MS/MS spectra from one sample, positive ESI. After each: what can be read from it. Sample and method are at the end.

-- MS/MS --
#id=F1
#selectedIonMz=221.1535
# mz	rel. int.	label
221.1532	100	precursor
161.1328	81	C12H17+ (loss of C2H4O2)
203.1438	64	C14H19O+ (loss of H2O)
119.0850	53	C9H11+
159.1170	22	C12H15+ (loss of C2H6O2)
185.1313	21
147.0796	20	C10H11O+ (loss of C4H10O)
93.0698	17	C7H9+
161.0977	16
105.0699	16	C8H9+
175.1453	16
91.0525	13
133.1025	13
117.0693	11	C9H9+
129.0694	11
79.0536	11	C6H7+
203.1815	11
165.0920	10
121.0998	10
95.0870	10
107.0857	8	C8H11+
147.1157	8
-> C14H21O2+; most likely C14H20O2 as [M+H]+. No structure assigned. It comes off at 4.9 min.

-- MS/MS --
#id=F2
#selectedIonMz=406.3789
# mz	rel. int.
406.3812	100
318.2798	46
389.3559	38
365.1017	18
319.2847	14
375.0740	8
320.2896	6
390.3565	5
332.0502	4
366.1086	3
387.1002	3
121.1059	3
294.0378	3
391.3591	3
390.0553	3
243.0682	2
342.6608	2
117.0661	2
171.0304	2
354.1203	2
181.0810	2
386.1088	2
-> Likely the lipid FA 18:3 amide of spermidine (C25H47N3O, [M+H]+). It comes off at 4.9 min.

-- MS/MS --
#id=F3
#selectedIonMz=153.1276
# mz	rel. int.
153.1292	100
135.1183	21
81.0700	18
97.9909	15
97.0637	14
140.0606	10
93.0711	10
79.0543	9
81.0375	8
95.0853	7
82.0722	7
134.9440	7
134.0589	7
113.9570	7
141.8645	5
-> By mass alone: 95.0853 C7H11+, 81.0700 C6H9+, 79.0543 C6H7+. Formula: undetermined. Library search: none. It comes off at 5.0 min.

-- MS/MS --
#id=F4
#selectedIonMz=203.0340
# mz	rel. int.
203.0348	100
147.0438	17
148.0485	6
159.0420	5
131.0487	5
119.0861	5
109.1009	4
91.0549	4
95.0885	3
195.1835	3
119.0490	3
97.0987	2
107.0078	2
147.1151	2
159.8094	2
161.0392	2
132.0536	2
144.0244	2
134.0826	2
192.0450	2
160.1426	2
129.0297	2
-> Tentatively Bergaptol, O=c1ccc2c(O)c3ccoc3cc2o1 or a related isomer (C11H6O4, [M+H]+). It comes off at 5.0 min.

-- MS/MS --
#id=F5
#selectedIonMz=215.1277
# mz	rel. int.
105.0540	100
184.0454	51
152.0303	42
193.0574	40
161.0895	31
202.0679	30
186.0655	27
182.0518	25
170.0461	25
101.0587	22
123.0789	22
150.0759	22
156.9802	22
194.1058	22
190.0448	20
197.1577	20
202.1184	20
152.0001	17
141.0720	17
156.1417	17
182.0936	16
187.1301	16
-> Tentative composition C11H19O4+. Some main peaks are unassigned, so the spectrum may be mixed. It comes off at 5.0 min.

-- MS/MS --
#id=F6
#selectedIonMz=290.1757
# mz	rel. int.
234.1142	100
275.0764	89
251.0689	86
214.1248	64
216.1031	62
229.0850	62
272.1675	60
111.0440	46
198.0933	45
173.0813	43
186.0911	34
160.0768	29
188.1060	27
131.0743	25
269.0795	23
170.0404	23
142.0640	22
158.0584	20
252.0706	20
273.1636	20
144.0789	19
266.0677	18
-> By mass alone: 111.0440 C6H7O2+. Formula: undetermined. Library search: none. It comes off at 5.1 min.

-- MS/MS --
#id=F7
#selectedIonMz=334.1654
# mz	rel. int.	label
194.0438	100	C9H8NO4+
163.0386	74	C9H7O3+
234.0770	65
153.1276	54	C10H17O+
149.0230	53	C8H5O3+
135.1165	52	C10H15+
316.1531	35	C18H22NO4+ (loss of H2O)
252.0860	14	C12H14NO5+ (loss of C6H10)
195.0480	14
123.0452	13
93.0699	11	C7H9+
232.0603	11	C12H10NO4+
109.1020	10	C8H13+
167.0368	10
131.0122	10
317.1550	9
199.0406	9
332.1581	9
177.0437	8
165.0653	8
189.0563	7
235.0775	7
-> Tentative composition C18H24NO5+. Another ion of the same compound would help confirm this. It comes off at 5.1 min.

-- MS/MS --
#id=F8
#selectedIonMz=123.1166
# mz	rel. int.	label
123.1164	100	precursor
81.0689	32	C6H9+ (loss of C3H6)
95.0874	10
105.0687	2
93.0696	2	C7H9+ (loss of C2H6)
82.0723	2
79.0546	1
-> Tentative composition C9H15+. This scan alone may not settle the call. It comes off at 5.2 min.

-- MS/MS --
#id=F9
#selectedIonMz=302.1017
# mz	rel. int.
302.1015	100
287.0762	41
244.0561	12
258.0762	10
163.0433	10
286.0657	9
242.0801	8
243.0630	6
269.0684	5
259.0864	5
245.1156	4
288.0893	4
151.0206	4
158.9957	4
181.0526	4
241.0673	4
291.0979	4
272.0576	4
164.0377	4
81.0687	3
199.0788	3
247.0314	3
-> Ion formula C16H16NO5+; adduct and structure open. This scan alone may not settle the call. It comes off at 5.3 min.

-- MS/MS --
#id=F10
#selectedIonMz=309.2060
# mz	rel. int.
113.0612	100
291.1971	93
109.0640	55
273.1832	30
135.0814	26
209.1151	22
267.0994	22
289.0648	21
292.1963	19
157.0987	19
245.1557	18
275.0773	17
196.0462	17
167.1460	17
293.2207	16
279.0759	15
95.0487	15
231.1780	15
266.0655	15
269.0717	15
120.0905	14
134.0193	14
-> Tentative composition C18H29O4+. Some main peaks are unassigned, so the spectrum may be mixed. It comes off at 5.4 min.

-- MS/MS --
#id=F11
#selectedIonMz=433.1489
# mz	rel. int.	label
433.1500	100	precursor
403.1013	57	C20H19O9+ (loss of C2H6)
404.1068	15
418.1268	10	C21H22O9+•
345.0628	8
431.1329	7
327.0462	5
387.0791	4
299.0564	4
272.0645	4
388.0720	3
301.0776	3
229.0841	3
317.0619	3
401.0947	3
417.1208	3
405.1099	3
339.0582	3
375.1092	3
373.0560	3
357.0991	3
385.0841	3
-> C22H25O9+; most likely C22H24O9 as [M+H]+. No structure assigned. It comes off at 5.4 min.
Structure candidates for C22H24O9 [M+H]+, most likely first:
  COc1c(O)ccc2c(C3OC(CO)C(O)C(O)C3O)c3cc(C)cc(O)c3c(O)c12: 20%
  Agecorynin C, COc1cc(OC)c(-c2cc(=O)c3c(OC)c(OC)c(OC)c(OC)c3o2)cc1OC: 5%
  something else: 75%

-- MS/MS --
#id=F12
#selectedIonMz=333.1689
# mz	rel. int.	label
163.0383	100	C9H7O3+
153.1281	38	C10H17O+
135.1180	18
107.0843	13
297.1496	10
288.0907	8
109.1005	8	C8H13+
164.0335	7
93.0690	7	C7H9+
213.0488	6
194.0458	6
215.0694	6	C13H11O3+
302.0606	6
309.0700	6
241.0915	5
209.0737	5
300.7840	4
295.1243	4
135.1571	4
243.1054	4
331.1679	4
163.1454	4
-> Tentative composition C19H25O5+. It comes off at 5.4 min.
Structure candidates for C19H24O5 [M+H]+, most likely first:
  Marmin, CC(=CCOc1ccc2ccc(=O)oc2c1)CCC(O)C(C)(C)O: 20%
  something else: 80%

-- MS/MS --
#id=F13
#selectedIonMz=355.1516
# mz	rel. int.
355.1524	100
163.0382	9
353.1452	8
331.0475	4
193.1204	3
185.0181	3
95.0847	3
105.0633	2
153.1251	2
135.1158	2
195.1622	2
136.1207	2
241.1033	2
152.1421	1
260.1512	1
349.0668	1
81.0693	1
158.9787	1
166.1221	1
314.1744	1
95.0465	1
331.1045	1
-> By mass alone: 81.0693 C6H9+. Formula: undetermined. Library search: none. It comes off at 5.5 min.

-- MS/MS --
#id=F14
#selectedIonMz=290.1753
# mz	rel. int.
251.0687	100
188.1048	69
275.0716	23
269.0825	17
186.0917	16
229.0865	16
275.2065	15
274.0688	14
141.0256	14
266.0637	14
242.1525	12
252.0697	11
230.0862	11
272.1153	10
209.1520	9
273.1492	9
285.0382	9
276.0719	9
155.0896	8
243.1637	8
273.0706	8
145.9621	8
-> Tentative composition C17H24NO3+. Some main peaks are unassigned, so the spectrum may be mixed. It comes off at 5.5 min.

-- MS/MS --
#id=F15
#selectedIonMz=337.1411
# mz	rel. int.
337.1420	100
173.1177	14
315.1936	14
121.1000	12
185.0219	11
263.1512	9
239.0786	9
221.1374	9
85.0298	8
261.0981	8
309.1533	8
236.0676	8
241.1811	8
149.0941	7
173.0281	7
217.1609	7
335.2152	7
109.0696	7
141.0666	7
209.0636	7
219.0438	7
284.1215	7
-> Ion formula C19H22NaO4+; adduct and structure open. Another ion of the same compound would help confirm this. It comes off at 5.6 min.

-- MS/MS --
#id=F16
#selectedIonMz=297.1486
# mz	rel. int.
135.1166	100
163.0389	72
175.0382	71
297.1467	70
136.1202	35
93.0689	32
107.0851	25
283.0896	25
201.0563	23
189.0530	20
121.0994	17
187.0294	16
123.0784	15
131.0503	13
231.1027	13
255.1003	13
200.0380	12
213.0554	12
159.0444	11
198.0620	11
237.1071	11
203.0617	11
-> Ion formula C19H21O3+; adduct and structure open. It comes off at 5.8 min.

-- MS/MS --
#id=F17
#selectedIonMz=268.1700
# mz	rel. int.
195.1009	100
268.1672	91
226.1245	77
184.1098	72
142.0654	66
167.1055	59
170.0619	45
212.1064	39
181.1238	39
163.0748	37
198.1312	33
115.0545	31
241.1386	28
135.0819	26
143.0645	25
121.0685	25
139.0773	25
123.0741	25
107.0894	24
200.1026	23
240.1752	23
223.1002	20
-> Mass differences fit CO to 240.1752, C4H8 to 212.1064. By mass alone: 142.0654 C10H8N+, 115.0545 C9H7+. Formula: undetermined. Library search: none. It comes off at 5.8 min.

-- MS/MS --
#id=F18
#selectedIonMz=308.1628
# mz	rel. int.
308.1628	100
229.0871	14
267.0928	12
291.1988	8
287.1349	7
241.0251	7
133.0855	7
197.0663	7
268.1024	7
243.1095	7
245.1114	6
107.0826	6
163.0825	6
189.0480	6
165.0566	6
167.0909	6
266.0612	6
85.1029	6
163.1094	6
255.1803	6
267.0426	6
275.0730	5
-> Ion formula C18H23NNaO2+; adduct and structure open. Another ion of the same compound would help confirm this. It comes off at 5.8 min.

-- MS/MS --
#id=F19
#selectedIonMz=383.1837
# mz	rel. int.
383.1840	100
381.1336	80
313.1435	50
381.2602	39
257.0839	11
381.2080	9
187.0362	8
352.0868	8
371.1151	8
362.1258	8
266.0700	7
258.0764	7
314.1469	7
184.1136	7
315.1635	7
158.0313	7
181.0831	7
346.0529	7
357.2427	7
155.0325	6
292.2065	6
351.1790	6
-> Formula: undetermined. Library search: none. It comes off at 5.9 min.

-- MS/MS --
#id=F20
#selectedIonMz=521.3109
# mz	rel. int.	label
177.0544	100	C10H9O3+
521.3084	32	precursor
178.0593	22
327.2520	22	C19H35O4+
195.0653	21	C10H11O4+
145.0278	12	C9H5O2+
417.1001	12
389.1256	10
109.1024	8
229.0850	8	C14H13O3+
121.1017	7	C9H13+
373.0908	7
505.3051	7
259.1004	6
328.2508	6
282.0874	6
387.0555	6
279.1602	5
309.2474	5
235.2065	5	C16H27O+
265.0821	4
155.0889	4
-> Tentative composition C29H45O8+. It comes off at 6.0 min.

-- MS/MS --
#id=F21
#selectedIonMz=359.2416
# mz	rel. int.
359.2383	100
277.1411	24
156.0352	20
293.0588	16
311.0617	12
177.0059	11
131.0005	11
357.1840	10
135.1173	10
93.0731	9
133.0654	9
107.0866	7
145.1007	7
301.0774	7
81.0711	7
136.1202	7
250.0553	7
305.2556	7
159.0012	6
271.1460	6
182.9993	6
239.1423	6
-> By mass alone: 145.1007 C11H13+, 135.1173 C10H15+. Formula: undetermined. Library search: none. It comes off at 6.2 min.

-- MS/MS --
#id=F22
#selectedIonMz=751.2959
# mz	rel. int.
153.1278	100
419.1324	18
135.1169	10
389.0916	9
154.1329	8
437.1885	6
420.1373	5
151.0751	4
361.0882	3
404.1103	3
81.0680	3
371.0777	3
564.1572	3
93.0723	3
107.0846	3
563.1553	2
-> By mass alone: 153.1278 C10H17O+, 135.1169 C10H15+. Formula: undetermined. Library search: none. It comes off at 6.5 min.

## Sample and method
Organism or sample type: Citrus sinensis
Acquired on: maXis 4G
Preparation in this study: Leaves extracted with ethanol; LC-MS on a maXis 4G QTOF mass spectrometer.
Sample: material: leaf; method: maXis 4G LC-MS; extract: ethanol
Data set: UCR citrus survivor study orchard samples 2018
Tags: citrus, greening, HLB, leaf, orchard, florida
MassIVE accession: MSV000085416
